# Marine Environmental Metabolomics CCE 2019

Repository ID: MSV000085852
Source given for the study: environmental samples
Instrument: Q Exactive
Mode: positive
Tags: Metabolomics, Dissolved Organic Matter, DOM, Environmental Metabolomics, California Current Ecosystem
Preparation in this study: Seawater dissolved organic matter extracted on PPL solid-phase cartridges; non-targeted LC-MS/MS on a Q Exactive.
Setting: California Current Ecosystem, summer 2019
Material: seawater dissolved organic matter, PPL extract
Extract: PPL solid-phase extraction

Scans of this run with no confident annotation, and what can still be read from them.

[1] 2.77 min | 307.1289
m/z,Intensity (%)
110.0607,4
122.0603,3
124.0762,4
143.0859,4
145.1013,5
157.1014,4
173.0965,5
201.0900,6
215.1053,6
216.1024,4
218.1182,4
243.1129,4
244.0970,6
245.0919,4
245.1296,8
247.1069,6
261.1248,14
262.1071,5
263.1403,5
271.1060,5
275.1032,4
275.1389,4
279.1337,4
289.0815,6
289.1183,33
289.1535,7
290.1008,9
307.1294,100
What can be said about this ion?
The ion is C15H19N2O5+.

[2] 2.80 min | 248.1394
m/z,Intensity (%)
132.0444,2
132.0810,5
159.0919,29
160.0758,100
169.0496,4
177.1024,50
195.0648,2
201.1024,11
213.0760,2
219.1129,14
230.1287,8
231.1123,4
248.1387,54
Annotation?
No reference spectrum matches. Candidate ion formulas, none certain: C13H18N3O2+ (58% of fragment height). Top candidate: [M+H]+ of C13H17N3O2. If C13H18N3O2+: fragments: 230.1287 C13H16N3O+, 219.1129 C12H15N2O2+, 201.1024 C12H13N2O+, 177.1024 C10H13N2O+, 160.0758 C10H10NO+, 159.0919 C10H11N2+, 132.0810 C9H10N+.

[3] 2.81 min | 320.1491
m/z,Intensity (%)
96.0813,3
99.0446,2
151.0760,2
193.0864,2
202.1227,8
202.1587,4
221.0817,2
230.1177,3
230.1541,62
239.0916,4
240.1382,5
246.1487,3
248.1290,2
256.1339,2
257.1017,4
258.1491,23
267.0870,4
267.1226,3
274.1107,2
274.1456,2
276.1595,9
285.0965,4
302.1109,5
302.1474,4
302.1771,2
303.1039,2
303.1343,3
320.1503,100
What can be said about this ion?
Likely formula C17H21NO5 ([M+H]+, ion C17H22NO5+). Estimated probability 0.87.
Peak assignments: m/z 96.0813 C6H10N+; m/z 202.1227 C13H16NO+; m/z 230.1177 C14H16NO2+ (C3H6O3 lost); m/z 230.1541 C15H20NO+ (C2H2O4 lost); m/z 239.0916 C12H15O5+ (C5H7N lost); m/z 240.1382 C16H18NO+ (CH4O4 lost); m/z 258.1491 C16H20NO2+ (CH2O3 lost); m/z 276.1595 C16H22NO3+ (CO2 lost); m/z 320.1503 C17H22NO5+ precursor

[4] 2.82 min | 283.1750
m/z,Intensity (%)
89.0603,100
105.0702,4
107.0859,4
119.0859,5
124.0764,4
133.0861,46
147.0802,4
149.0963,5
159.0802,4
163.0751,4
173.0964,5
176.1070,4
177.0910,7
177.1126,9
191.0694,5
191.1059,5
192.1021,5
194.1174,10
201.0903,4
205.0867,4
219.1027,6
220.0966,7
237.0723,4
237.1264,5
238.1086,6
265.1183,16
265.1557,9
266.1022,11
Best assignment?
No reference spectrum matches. Candidate ion formulas, none certain: C12H27O7+ (41% of fragment height). Top candidate: [M+H]+ of C12H26O7. If C12H27O7+: peaks explained: 177.1126 C8H17O4+, 149.0963 C10H13O+, 119.0859 C9H11+, 107.0859 C8H11+, 105.0702 C8H9+, 89.0603 C4H9O2+.

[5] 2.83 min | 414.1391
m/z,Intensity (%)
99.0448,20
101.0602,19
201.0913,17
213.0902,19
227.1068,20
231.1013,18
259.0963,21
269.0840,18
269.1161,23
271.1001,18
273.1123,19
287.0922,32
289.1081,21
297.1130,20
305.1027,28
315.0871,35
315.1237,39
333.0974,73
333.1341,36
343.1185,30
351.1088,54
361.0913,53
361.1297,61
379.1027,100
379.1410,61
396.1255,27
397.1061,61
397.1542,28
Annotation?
Likely formula C18H20O10 ([M+NH4]+, ion C18H24NO10+). Estimated probability 0.90.
Peak assignments: m/z 99.0448 C5H7O2+; m/z 101.0602 C5H9O2+; m/z 201.0913 C13H13O2+; m/z 227.1068 C15H15O2+; m/z 273.1123 C16H17O4+; m/z 287.0922 C16H15O5+; m/z 289.1081 C16H17O5+; m/z 305.1027 C16H17O6+; m/z 315.0871 C17H15O6+ (CH9NO4 lost); m/z 333.0974 C17H17O7+ (CH7NO3 lost); m/z 351.1088 C17H19O8+ (CH5NO2 lost); m/z 379.1027 C18H19O9+ (H2O + NH3 lost)

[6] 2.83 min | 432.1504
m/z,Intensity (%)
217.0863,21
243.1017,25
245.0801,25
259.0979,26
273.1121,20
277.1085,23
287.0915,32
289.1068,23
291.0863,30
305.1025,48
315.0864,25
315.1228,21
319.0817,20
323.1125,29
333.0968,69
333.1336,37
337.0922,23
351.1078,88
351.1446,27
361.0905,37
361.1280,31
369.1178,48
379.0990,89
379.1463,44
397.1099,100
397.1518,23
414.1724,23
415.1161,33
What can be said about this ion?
Likely formula C18H22O11 ([M+NH4]+, ion C18H26NO11+).

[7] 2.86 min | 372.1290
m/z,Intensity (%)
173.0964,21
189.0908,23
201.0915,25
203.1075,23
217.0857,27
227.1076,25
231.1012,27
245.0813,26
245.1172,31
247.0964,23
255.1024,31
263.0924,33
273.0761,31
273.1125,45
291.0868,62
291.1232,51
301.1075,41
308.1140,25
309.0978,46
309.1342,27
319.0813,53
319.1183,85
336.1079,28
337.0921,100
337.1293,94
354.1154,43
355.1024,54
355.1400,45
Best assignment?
The ion is C16H22NO9+.

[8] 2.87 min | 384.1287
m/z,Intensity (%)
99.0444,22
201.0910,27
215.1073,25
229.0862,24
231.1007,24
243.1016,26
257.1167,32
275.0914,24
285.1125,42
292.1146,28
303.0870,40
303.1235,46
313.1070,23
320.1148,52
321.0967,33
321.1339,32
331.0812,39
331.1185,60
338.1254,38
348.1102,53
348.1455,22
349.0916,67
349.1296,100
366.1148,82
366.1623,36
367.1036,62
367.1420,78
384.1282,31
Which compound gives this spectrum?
Best ion formula, uncertain: C17H22NO9+.

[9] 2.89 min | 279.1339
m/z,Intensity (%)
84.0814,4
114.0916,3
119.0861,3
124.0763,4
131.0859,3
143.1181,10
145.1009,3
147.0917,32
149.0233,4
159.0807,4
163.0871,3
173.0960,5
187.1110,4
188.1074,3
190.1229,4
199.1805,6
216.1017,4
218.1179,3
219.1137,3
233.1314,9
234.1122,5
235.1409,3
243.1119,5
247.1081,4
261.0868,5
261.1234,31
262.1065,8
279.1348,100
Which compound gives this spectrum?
Likely formula C14H18N2O4 ([M+H]+, ion C14H19N2O4+). Estimated probability 0.76.
Peak assignments: m/z 84.0814 C5H10N+; m/z 114.0916 C6H12NO+; m/z 119.0861 C9H11+; m/z 124.0763 C7H10NO+; m/z 131.0859 C10H11+; m/z 143.1181 C7H15N2O+; m/z 147.0917 C9H11N2+; m/z 149.0233 C8H5O3+; m/z 159.0807 C11H11O+; m/z 163.0871 C9H11N2O+; m/z 173.0960 C12H13O+; m/z 188.1074 C12H14NO+ (C2H5NO3 lost); m/z 190.1229 C12H16NO+ (C2H3NO3 lost); m/z 216.1017 C13H14NO2+ (CH5NO2 lost); m/z 218.1179 C13H16NO2+ (CH3NO2 lost); m/z 219.1137 C12H15N2O2+ (C2H4O2 lost); m/z 247.1081 C13H15N2O3+ (CH4O lost); m/z 261.1234 C14H17N2O3+ (H2O lost); m/z 279.1348 C14H19N2O4+ precursor

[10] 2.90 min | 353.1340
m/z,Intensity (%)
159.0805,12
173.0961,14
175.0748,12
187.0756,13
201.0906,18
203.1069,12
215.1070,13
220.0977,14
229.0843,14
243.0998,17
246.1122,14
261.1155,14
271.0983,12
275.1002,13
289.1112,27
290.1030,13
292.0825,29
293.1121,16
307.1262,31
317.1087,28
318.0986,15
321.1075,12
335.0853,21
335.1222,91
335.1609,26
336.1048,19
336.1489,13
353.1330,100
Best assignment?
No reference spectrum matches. No confident formula. Mass differences fit H2O + NH3 to 318.0986.

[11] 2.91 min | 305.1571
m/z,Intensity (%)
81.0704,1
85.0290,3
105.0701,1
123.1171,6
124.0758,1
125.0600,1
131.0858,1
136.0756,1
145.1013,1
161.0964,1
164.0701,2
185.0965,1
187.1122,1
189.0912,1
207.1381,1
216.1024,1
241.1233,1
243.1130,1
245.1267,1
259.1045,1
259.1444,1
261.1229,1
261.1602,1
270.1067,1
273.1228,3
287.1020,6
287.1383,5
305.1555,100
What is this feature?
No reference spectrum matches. No confident formula. Small ions: 131.0858 C10H11+, 125.0600 C7H9O2+, 124.0758 C7H10NO+, 123.1171 C9H15+, 105.0701 C8H9+, 85.0290 C4H5O2+, 81.0704 C6H9+.

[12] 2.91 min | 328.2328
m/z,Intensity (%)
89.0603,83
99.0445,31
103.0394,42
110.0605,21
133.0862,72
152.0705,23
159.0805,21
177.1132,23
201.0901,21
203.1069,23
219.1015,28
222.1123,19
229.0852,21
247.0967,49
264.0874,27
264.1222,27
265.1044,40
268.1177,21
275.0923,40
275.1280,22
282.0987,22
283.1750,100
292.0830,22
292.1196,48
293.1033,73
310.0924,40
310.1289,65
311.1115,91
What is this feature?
The ion is C14H34NO7+. Some main peaks are unassigned, so the spectrum may be mixed.

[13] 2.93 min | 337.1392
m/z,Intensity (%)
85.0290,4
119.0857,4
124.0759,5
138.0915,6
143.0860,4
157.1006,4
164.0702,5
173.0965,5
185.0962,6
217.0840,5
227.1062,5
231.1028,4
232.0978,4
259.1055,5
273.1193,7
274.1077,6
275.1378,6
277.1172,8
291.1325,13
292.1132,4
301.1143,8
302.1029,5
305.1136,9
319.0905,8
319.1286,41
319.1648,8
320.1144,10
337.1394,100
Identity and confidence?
Best ion formula, uncertain: C16H21N2O6+.

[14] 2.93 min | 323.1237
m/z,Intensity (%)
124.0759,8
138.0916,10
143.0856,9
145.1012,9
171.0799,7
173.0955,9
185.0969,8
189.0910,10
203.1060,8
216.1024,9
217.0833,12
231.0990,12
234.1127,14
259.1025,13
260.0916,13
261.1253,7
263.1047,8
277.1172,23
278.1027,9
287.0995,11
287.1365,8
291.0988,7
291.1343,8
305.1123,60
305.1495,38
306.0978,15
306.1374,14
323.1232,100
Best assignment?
The ion is C15H19N2O6+. This scan alone may not settle the call.

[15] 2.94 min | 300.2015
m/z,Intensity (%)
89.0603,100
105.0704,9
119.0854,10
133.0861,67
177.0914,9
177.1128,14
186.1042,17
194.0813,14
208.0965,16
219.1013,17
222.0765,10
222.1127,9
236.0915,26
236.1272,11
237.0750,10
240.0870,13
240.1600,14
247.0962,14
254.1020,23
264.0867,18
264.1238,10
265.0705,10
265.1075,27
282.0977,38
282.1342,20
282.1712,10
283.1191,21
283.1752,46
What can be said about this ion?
Best ion formula, uncertain: C12H30NO7+. Another ion of the same compound would help confirm this.

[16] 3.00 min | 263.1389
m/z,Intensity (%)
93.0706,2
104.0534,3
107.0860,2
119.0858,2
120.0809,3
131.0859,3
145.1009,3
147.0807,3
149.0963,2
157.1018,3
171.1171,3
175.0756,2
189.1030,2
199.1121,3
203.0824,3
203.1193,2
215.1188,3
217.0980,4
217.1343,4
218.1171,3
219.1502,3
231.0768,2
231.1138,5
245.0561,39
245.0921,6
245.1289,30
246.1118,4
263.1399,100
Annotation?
Best ion formula, uncertain: C14H19N2O3+.

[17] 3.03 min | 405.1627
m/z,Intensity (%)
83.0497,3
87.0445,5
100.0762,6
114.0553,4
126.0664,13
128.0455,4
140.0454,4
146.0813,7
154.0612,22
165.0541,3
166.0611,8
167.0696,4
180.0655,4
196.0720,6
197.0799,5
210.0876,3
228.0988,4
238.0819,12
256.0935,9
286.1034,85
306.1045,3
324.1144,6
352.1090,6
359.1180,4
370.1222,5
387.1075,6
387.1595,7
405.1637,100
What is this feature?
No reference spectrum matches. Candidate ion formulas, none certain: C16H21N8O5+ (57% of fragment height). Small ions: 146.0813 C6H12NO3+, 126.0664 C5H8N3O+, 100.0762 C5H10NO+, 87.0445 C4H7O2+.

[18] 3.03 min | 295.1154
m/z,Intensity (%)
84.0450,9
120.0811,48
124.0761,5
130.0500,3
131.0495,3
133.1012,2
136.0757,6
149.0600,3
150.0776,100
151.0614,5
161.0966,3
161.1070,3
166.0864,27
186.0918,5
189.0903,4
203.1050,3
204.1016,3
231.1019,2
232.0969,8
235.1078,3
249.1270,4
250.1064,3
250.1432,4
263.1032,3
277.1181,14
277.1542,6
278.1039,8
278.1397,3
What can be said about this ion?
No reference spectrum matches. Candidate ion formulas, none certain: C11H15N6O4+ (65% of fragment height). Small ions: 150.0776 C6H8N5+, 136.0757 C8H10NO+, 120.0811 C8H10N+, 84.0450 C4H6NO+. Commonly read as 120.0811 (phenylalanine immonium), though other structures fit.

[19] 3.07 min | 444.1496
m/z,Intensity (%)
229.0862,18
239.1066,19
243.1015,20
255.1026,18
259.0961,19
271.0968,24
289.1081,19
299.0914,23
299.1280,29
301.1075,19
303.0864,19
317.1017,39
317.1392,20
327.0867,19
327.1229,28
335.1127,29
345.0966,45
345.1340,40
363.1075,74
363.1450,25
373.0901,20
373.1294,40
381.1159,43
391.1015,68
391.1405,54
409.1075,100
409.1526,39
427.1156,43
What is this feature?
The ion is C19H26NO11+. This scan alone may not settle the call.
